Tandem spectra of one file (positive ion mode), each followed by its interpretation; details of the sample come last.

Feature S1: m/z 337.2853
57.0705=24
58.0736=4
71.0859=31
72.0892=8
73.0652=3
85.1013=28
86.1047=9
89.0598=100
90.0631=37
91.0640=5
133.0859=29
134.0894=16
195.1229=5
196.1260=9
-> Small ions: 133.0859 C6H13O3+, 89.0598 C4H9O2+, 85.1013 C6H13+, 71.0859 C5H11+, 57.0705 C4H9+. Possible markers: 133.0859 (polyethylene glycol unit), 89.0598 (polyethylene glycol unit). Eluted at 6.3 min.

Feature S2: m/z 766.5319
57.0704=6 = C4H9+
71.0860=42 = C5H11+
85.1014=25 = C6H13+
87.0442=23 = C4H7O2+
89.0598=100 = C4H9O2+
102.9404=5
121.0647=8 = C8H9O+
133.0861=49 = C6H13O3+
138.1249=5
177.1120=11 = C8H17O4+
247.2057=13 = C17H27O+
291.2312=11 = C19H31O2+
314.7087=6
-> Tentatively CCCCCCCCCc1ccc(OCCOCCOCCOCCOCCOCCOCCOCCOCCOCCOCCOCCO)cc1 or a related isomer (C39H72O13, [M+NH4]+). Likely class: Phenol ethers. Confidence 0.53. Eluted at 6.8 min.
Possible structures for C39H72O13 [M+NH4]+ (probability): CCCCCCCCCc1ccc(OCCOCCOCCOCCOCCOCCOCCOCCOCCOCCOCCOCCO)cc1 (0.34); CCCCCCC(C)(C)c1ccc(OCCOCCOCCOCCOCCOCCOCCOCCOCCOCCOCCOCCO)cc1 (0.10); CCC(C)CCC(CC)c1ccc(OCCOCCOCCOCCOCCOCCOCCOCCOCCOCCOCCOCCO)cc1 (0.06); CCCCC(CCCC)c1ccc(OCCOCCOCCOCCOCCOCCOCCOCCOCCOCCOCCOCCO)cc1 (0.03); something else (0.47)

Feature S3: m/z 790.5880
57.0340=5 = C3H5O+
59.0497=100 = C3H7O+
115.0758=6 = C6H11O2+
117.0910=44 = C6H13O2+
175.1328=13 = C9H19O3+
661.0787=3
-> Tentatively CC(O)COC(C)COC(C)COC(C)COC(C)COC(C)COC(C)COC(C)COC(C)COC(C)COC(C)COC(C)COC(C)CO or a related isomer (C39H80O14, [M+NH4]+). Likely class: Organooxygen compounds. Confidence 0.53. Eluted at 8.6 min.
Possible structures for C39H80O14 [M+NH4]+ (probability): CC(O)COC(C)COC(C)COC(C)COC(C)COC(C)COC(C)COC(C)COC(C)COC(C)COC(C)COC(C)COC(C)CO (0.45); something else (0.55)

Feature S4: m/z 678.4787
57.0704=21 = C4H9+
71.0860=36 = C5H11+
85.1014=20 = C6H13+
87.0444=25 = C4H7O2+
89.0599=100 = C4H9O2+
121.0650=7 = C8H9O+
133.0860=61 = C6H13O3+
177.1121=7 = C8H17O4+
193.7798=4
247.2064=20 = C17H27O+
263.9466=4
291.2324=23 = C19H31O2+
653.9093=6
-> Tentatively CC(C)CCCCCCc1ccc(OCCOCCOCCOCCOCCOCCOCCOCCOCCOCCO)cc1 or a related isomer (C35H64O11, [M+NH4]+). Likely class: Phenol ethers. Confidence 0.52. Eluted at 6.8 min.
Possible structures for C35H64O11 [M+NH4]+ (probability): CCCCCCCCCc1ccc(OCCOCCOCCOCCOCCOCCOCCOCCOCCOCCO)cc1 (0.29); CCCCCCC(C)(C)c1ccc(OCCOCCOCCOCCOCCOCCOCCOCCOCCOCCO)cc1 (0.14); CC(C)C(C)CC(C)(C)c1ccc(OCCOCCOCCOCCOCCOCCOCCOCCOCCOCCO)cc1 (0.06); CC(C)CCCCCCc1ccc(OCCOCCOCCOCCOCCOCCOCCOCCOCCOCCO)cc1 (0.03); something else (0.48)

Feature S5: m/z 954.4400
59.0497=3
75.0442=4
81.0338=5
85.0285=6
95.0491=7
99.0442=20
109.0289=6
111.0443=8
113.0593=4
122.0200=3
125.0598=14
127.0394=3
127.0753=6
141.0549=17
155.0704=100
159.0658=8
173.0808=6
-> Small ions: 155.0704 C8H11O3+, 141.0549 C7H9O3+, 127.0753 C7H11O2+, 125.0598 C7H9O2+, 111.0443 C6H7O2+, 109.0289 C6H5O2+, 99.0442 C5H7O2+, 95.0491 C6H7O+, 85.0285 C4H5O2+. Eluted at 6.3 min.

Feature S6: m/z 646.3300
59.0497=24 = C3H7O+
81.0338=11 = C5H5O+
85.0287=5 = C4H5O2+
87.0442=7 = C4H7O2+
89.0597=10 = C4H9O2+
95.0491=19 = C6H7O+
99.0443=30 = C5H7O2+
101.0600=5 = C5H9O2+
109.0283=22 = C6H5O2+
111.0439=10 = C6H7O2+
113.0599=10 = C6H9O2+
119.0706=9 = C5H11O3+
125.0594=8 = C7H9O2+
127.0752=10 = C7H11O2+
141.0547=22 = C7H9O3+
143.0702=7 = C7H11O3+
155.0704=100 = C8H11O3+
173.0808=11 = C8H13O4+
185.0810=5 = C9H13O4+
199.0966=24 = C10H15O4+
401.7457=5
434.4088=5
-> Ion formula probably C27H52NO16+. Confidence 0.74. Eluted at 6.0 min.

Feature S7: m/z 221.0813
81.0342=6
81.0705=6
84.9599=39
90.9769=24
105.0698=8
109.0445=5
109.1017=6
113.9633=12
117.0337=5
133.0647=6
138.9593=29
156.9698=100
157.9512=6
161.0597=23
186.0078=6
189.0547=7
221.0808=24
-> Neutral losses: C2H4O2 to 161.0597. Small ions: 105.0698 C8H9+, 81.0705 C6H9+, 81.0342 C5H5O+. Eluted at 6.9 min.

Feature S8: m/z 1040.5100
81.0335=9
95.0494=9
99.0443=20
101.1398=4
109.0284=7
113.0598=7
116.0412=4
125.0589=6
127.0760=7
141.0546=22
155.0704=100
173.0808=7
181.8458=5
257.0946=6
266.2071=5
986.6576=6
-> Small ions: 155.0704 C8H11O3+, 141.0546 C7H9O3+, 127.0760 C7H11O2+, 113.0598 C6H9O2+, 109.0284 C6H5O2+, 99.0443 C5H7O2+, 95.0494 C6H7O+, 81.0335 C5H5O+. Eluted at 6.6 min.

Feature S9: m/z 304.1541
64.0221=3
82.0653=14 = C5H8N+
182.1177=100 = C10H16NO2+ (loss of C7H6O2)
183.1213=4
304.1537=41 = C17H22NO4+ (precursor)
-> [M+H]+ of C17H21NO4, probably Cocaine, COC(=O)C1C(OC(=O)c2ccccc2)CC2CCC1N2C. Likely class: Benzene and substituted derivatives. Confidence 0.78. Eluted at 6.8 min.
Possible structures for C17H21NO4 [M+H]+ (probability): Cocaine, COC(=O)C1C(OC(=O)c2ccccc2)CC2CCC1N2C (0.78); COC(=O)C1(OC(=O)c2ccccc2)CC2CCC(C1)N2C (0.04); something else (0.18)

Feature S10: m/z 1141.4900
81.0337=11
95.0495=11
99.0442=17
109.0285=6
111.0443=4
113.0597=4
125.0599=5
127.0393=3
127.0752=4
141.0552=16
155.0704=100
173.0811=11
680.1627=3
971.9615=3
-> Small ions: 155.0704 C8H11O3+, 141.0552 C7H9O3+, 109.0285 C6H5O2+, 99.0442 C5H7O2+, 95.0495 C6H7O+, 81.0337 C5H5O+. Eluted at 5.8 min.

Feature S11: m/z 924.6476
57.0704=25 = C4H9+
71.0859=32 = C5H11+
73.0650=8 = C4H9O+
85.1013=34 = C6H13+
87.0442=28 = C4H7O2+
89.0599=100 = C4H9O2+
99.0441=7 = C5H7O2+
109.0286=5 = C6H5O2+
117.0917=8 = C6H13O2+
131.0717=4
131.0827=5
133.0858=61 = C6H13O3+
141.0548=8 = C7H9O3+
155.0707=41 = C8H11O3+
156.0739=6
173.8166=5
177.1121=10 = C8H17O4+
199.0962=6 = C10H15O4+
244.0284=5
396.7325=5
502.6542=6
790.3568=6
-> Tentatively CCCCCCCCCCOCCOCCOCCOCCOCCOCCOCCOCCOCCOCCOCCOCCOCCOCCOCCOCCOCCO or a related isomer (C44H90O18, [M+NH4]+). Confidence 0.51. Eluted at 6.2 min.
Possible structures for C44H90O18 [M+NH4]+ (probability): CCCCCCCCCCOCCOCCOCCOCCOCCOCCOCCOCCOCCOCCOCCOCCOCCOCCOCCOCCOCCO (0.41); something else (0.59)

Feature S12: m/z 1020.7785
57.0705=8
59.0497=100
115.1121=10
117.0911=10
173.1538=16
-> Small ions: 173.1538 C10H21O2+, 117.0911 C6H13O2+, 115.1121 C7H15O+, 59.0497 C3H7O+, 57.0705 C4H9+. Eluted at 8.8 min.

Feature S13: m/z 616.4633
57.0339=4
59.0497=100 = C3H7O+
67.9634=4
117.0914=31 = C6H13O2+
175.1331=19 = C9H19O3+
344.0819=4
355.6637=4
370.8660=5
504.8288=4
-> [M+NH4]+ of C30H62O11, probably PPG (10), CC(O)COC(C)COC(C)COC(C)COC(C)COC(C)COC(C)COC(C)COC(C)COC(C)CO. Confidence 0.80. Eluted at 8.4 min.
Possible structures for C30H62O11 [M+NH4]+ (probability): PPG (10), CC(O)COC(C)COC(C)COC(C)COC(C)COC(C)COC(C)COC(C)COC(C)COC(C)CO (0.80); CC(O)COC(C)COC(C)COC(C)COC(C)COCC(C)OCC(C)OCC(C)OCC(C)OCC(C)O (0.06); something else (0.14)

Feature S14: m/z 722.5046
57.0705=18 = C4H9+
63.9759=5
71.0858=36 = C5H11+
85.1016=21 = C6H13+
87.0442=26 = C4H7O2+
89.0599=100 = C4H9O2+
112.8560=5
117.0914=6 = C6H13O2+
121.0649=8 = C8H9O+
133.0861=49 = C6H13O3+
147.0812=6 = C10H11O+
177.1127=19 = C8H17O4+
247.2068=7 = C17H27O+
291.2318=6 = C19H31O2+
685.9581=7
699.0917=7
-> Tentatively CCCCCCCCCc1ccc(OCCOCCOCCOCCOCCOCCOCCOCCOCCOCCOCCO)cc1 or a related isomer (C37H68O12, [M+NH4]+). Likely class: Phenol ethers. Confidence 0.52. Eluted at 6.8 min.
Possible structures for C37H68O12 [M+NH4]+ (probability): CCCCCCCCCc1ccc(OCCOCCOCCOCCOCCOCCOCCOCCOCCOCCOCCO)cc1 (0.37); CCCCCCC(C)(C)c1ccc(OCCOCCOCCOCCOCCOCCOCCOCCOCCOCCOCCO)cc1 (0.11); CCC(C)CCC(CC)c1ccc(OCCOCCOCCOCCOCCOCCOCCOCCOCCOCCOCCO)cc1 (0.06); something else (0.46)

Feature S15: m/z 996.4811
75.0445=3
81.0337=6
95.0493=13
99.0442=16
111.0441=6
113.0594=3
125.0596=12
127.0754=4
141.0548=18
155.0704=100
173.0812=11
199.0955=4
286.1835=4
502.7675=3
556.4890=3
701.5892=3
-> Small ions: 173.0812 C8H13O4+, 155.0704 C8H11O3+, 141.0548 C7H9O3+, 125.0596 C7H9O2+, 111.0441 C6H7O2+, 99.0442 C5H7O2+, 95.0493 C6H7O+, 81.0337 C5H5O+. Eluted at 6.3 min.

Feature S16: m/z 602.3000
59.0496=12 = C3H7O+
60.9370=5
89.0602=8 = C4H9O2+
95.0492=8 = C6H7O+
99.0443=22 = C5H7O2+
155.0704=100 = C8H11O3+
173.0816=9 = C8H13O4+
318.3422=6
391.4394=6
-> Ion C25H48NO15+, likely [M+NH4]+ of C25H44O15; structure open. Confidence 0.84. Eluted at 6.8 min.

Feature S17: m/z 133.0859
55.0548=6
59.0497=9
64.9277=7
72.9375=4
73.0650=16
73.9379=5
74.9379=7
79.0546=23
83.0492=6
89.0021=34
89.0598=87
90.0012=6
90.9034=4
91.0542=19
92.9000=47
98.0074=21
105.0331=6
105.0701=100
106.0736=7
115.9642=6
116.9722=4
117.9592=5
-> Ion formula C6H13O3+; adduct and structure open. Another ion of the same compound would help confirm this. Eluted at 6.0 min.

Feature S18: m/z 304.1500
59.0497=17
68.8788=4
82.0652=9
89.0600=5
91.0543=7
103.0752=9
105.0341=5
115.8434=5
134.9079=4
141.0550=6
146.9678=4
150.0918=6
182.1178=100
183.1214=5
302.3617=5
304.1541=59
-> Tentative formulas, best first: C12H22N3O6+ (71% of fragment height). If right, neutral C12H21N3O6, [M+H]+. If C12H22N3O6+: fragments: 182.1178 C10H16NO2+, 150.0918 C9H12NO+, 141.0550 C7H9O3+, 105.0341 C7H5O+, 103.0752 C5H11O2+, 91.0543 C7H7+, 89.0600 C4H9O2+, 82.0652 C5H8N+, 59.0497 C3H7O+. Eluted at 6.2 min.

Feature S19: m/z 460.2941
57.0705=14 = C4H9+
71.0859=17 = C5H11+
73.0653=12 = C4H9O+
85.1012=12 = C6H13+
89.0598=100 = C4H9O2+
107.0702=8 = C4H11O3+
126.1685=8
132.1271=7
133.0859=45 = C6H13O3+
195.1225=28 = C8H19O5+
199.0964=9 = C10H15O4+
363.3098=78 = C20H43O5+ (loss of H3NO3S)
387.8005=7
390.3921=8
-> Likely CCCCCCCCCCCCOCCOCCOCCOCCOS(=O)(=O)O or a close isomer (C20H42O8S, [M+NH4]+). Likely class: Organic sulfuric acids and derivatives. Confidence 0.73. Eluted at 6.5 min.
Possible structures for C20H42O8S [M+NH4]+ (probability): CCCCCCCCCCCCOCCOCCOCCOCCOS(=O)(=O)O (0.73); something else (0.27)

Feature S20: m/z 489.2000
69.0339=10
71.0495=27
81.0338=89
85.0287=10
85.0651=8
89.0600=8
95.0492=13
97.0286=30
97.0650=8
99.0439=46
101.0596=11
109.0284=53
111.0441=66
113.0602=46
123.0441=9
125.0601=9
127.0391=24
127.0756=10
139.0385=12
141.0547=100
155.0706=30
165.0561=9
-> Small ions: 155.0706 C8H11O3+, 141.0547 C7H9O3+, 127.0756 C7H11O2+, 127.0391 C6H7O3+, 125.0601 C7H9O2+, 123.0441 C7H7O2+, 113.0602 C6H9O2+, 111.0441 C6H7O2+, 109.0284 C6H5O2+, 101.0596 C5H9O2+, 97.0650 C6H9O+, 97.0286 C5H5O2+, 95.0492 C6H7O+, 89.0600 C4H9O2+, 85.0651 C5H9O+, 85.0287 C4H5O2+, 81.0338 C5H5O+, 71.0495 C4H7O+, 69.0339 C4H5O+. Eluted at 5.7 min.

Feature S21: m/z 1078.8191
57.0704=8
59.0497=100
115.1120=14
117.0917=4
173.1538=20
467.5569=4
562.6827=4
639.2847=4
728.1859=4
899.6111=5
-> Small ions: 173.1538 C10H21O2+, 115.1120 C7H15O+, 59.0497 C3H7O+, 57.0704 C4H9+. Eluted at 9.0 min.

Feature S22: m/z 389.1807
59.0496=40 = C3H7O+
71.0495=34 = C4H7O+
73.0652=39 = C4H9O+
75.0443=23 = C3H7O2+
81.0337=81 = C5H5O+
85.0285=51 = C4H5O2+
87.0441=60 = C4H7O2+
95.0493=65 = C6H7O+
97.0285=37 = C5H5O2+
97.0651=27 = C6H9O+
99.0441=100 = C5H7O2+
101.0596=24 = C5H9O2+
109.0285=47 = C6H5O2+
111.0438=49 = C6H7O2+
113.0599=39 = C6H9O2+
125.0600=55 = C7H9O2+
127.0758=33 = C7H11O2+
139.0391=34 = C7H7O3+
141.0546=67 = C7H9O3+
155.0706=59 = C8H11O3+
185.0807=43 = C9H13O4+
199.0966=73 = C10H15O4+ (loss of C8H14O5)
-> Ion formula probably C18H29O9+. The call may need more than this one scan. Confidence 0.55. Eluted at 6.4 min.
Possible structures (probability): 1,4,7,14,17-pentaoxacyclotricosane-8,13,18,23-tetrone, O=C1CCCCC(=O)OCCOC(=O)CCCCC(=O)OCCOCCO1 as [M+H]+ (0.15); O=C(O)CCCCC(=O)OCCOCCOCCOC(=O)CCCCC(=O)O as [M+H-H2O]+ (0.03); something else (0.82)

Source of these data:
Organism: Homo sapiens
Acquired on: Q Exactive
Study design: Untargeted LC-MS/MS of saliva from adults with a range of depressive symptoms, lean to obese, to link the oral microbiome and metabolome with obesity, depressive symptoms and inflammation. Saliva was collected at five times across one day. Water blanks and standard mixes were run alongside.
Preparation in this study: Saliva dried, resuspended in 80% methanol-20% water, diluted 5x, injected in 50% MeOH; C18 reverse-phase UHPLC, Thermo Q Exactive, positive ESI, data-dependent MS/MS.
Extract: 80% methanol
Time: waking
Material: saliva
Dataset: SEED - Saliva Dataset
